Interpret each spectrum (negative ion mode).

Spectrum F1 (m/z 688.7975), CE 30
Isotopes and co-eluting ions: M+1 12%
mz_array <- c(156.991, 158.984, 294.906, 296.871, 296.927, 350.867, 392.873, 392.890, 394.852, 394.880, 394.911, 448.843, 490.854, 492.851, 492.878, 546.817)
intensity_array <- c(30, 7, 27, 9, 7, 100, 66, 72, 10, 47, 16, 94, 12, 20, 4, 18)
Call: Likely inorganic or metal-containing ion. Estimated probability 0.80. tR 5.4 min.

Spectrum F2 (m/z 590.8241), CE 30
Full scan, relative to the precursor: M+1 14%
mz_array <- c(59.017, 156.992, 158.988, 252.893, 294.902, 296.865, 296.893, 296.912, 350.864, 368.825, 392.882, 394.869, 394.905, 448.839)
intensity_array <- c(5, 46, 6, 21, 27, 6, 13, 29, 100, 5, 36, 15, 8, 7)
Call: Likely inorganic or metal-containing ion. Estimated probability 0.80. tR 5.4 min.

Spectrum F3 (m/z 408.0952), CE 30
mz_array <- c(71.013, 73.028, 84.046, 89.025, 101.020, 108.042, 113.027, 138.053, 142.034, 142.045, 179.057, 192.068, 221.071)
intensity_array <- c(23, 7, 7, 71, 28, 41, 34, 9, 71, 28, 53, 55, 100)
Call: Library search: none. Formula: undetermined. Low-mass fragments fit 89.025 C3H5O3-, 84.046 C4H6NO-, 73.028 C3H5O2-, 71.013 C3H3O2-. tR 5.4 min.

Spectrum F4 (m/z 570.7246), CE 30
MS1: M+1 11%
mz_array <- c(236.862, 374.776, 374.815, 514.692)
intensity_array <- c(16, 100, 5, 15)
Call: Likely inorganic or metal-containing ion. Estimated probability 0.80. tR 5.4 min.

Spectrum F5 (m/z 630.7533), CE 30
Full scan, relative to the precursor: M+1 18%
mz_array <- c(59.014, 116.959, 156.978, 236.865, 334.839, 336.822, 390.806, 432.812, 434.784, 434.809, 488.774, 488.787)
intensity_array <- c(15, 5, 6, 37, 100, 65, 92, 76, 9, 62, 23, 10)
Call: Likely inorganic or metal-containing ion. A better scan would help confirm this. Estimated probability 0.78. tR 5.4 min.

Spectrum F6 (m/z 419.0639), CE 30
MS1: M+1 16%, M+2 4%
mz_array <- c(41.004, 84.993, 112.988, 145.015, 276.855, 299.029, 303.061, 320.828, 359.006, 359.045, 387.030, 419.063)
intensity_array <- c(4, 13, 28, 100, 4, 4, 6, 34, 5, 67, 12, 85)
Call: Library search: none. Formula: undetermined. Precursor loses C2H4O2 to 359.045. Low-mass fragments fit 145.015 C5H5O5-. tR 5.4 min.

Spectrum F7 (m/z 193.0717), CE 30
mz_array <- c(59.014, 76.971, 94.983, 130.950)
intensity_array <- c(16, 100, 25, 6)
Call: Ion formula probably C7H13O6-. Much of the strong signal is not assigned to this ion. tR 5.4 min.

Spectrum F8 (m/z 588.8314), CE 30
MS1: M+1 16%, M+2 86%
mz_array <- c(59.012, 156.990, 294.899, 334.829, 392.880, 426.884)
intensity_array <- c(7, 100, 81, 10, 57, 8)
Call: Likely salt cluster ion: C8H7O14ClF3Na4K2-. Estimated probability 0.64. tR 5.4 min.

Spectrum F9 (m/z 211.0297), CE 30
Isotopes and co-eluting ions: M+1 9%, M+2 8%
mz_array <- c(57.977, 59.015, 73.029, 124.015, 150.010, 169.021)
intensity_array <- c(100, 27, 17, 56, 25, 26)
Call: Likely formula C7H8N4O2S ([M-H]-, ion C7H7N4O2S-). A better scan would help confirm this. Estimated probability 0.81. tR 5.4 min.
Peak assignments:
  57.977 CNS-
  59.015 C2H3O2-
  73.029 C3H5O2-
  124.015 C4H2N3O2-

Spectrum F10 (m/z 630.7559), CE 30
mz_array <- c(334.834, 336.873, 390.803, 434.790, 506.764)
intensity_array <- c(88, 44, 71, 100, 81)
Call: Likely inorganic or metal-containing ion. A better scan would help confirm this. Estimated probability 0.78. tR 5.4 min.

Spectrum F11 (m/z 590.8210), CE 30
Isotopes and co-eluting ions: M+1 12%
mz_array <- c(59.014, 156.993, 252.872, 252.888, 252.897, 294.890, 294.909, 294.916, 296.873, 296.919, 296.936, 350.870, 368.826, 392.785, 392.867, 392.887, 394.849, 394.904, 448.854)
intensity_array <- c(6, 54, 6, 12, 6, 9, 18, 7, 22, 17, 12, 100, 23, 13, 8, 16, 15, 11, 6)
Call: Likely inorganic or metal-containing ion. Estimated probability 0.80. tR 5.4 min.

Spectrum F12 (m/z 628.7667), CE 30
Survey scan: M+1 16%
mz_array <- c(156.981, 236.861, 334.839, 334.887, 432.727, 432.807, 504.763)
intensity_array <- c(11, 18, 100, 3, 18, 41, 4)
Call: Likely inorganic or metal-containing ion. A better scan would help confirm this. Estimated probability 0.78. tR 5.4 min.

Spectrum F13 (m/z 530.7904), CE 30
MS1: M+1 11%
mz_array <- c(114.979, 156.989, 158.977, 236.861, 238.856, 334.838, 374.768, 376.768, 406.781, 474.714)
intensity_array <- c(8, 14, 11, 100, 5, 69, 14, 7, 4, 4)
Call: Likely inorganic or metal-containing ion. Estimated probability 0.80. tR 5.4 min.

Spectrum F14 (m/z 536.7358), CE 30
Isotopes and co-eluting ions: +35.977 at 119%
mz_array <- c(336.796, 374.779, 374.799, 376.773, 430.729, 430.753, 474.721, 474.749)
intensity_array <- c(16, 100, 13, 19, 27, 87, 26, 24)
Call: Likely inorganic or metal-containing ion. A better scan would help confirm this. Estimated probability 0.78. tR 5.4 min.

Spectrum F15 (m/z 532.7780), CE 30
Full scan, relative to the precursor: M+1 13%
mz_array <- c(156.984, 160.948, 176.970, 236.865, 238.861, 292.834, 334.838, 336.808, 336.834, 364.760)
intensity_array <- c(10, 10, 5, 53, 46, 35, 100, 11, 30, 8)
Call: Likely inorganic or metal-containing ion. Estimated probability 0.80. tR 5.4 min.

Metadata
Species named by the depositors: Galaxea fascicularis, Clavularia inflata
Acquired on: ABI Sciex 6600 TripleTOF
Material: whole coral holobiont
Time: 72 h
Treatment: heat stress (33 °C)
Method: HILIC, negative mode
Run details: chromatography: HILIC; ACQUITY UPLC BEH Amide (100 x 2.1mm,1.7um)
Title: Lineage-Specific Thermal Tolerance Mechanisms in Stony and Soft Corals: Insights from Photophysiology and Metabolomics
